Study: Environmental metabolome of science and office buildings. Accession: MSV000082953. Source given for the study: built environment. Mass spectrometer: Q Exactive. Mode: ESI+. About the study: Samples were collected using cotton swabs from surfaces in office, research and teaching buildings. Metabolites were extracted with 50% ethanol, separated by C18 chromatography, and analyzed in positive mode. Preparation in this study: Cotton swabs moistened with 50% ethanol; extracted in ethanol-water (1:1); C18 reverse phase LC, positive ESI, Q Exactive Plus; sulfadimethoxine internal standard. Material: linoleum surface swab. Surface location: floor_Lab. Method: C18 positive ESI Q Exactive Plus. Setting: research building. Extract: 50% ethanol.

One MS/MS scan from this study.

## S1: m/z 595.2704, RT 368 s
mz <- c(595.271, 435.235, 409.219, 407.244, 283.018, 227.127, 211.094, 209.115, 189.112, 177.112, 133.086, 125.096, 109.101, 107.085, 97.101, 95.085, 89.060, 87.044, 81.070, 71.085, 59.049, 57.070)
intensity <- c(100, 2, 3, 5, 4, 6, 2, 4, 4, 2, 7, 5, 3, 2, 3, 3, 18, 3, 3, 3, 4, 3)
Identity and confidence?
Tentative composition C28H44NaO12+. Another ion of the same compound would help confirm this. (p = 0.52).
Fragment ions: 57.070 C4H9+ | 59.049 C3H7O+ | 71.085 C5H11+ | 81.070 C6H9+ | 87.044 C4H7O2+ | 89.060 C4H9O2+ | 95.085 C7H11+ | 97.101 C7H13+ | 107.085 C8H11+ | 109.101 C8H13+ | 125.096 C8H13O+ | 133.086 C6H13O3+ | 177.112 C8H17O4+ | 189.112 C9H17O4+ | 209.115 C10H18NaO3+ | 211.094 C9H16NaO4+ | 227.127 C12H19O4+ | 407.244 C23H35O6+ loss of C5H9NaO6 | 409.219 C20H34NaO7+ loss of C8H10O5 | 435.235 C22H36NaO7+ loss of C6H8O5 | 595.271 C28H44NaO12+ (precursor)
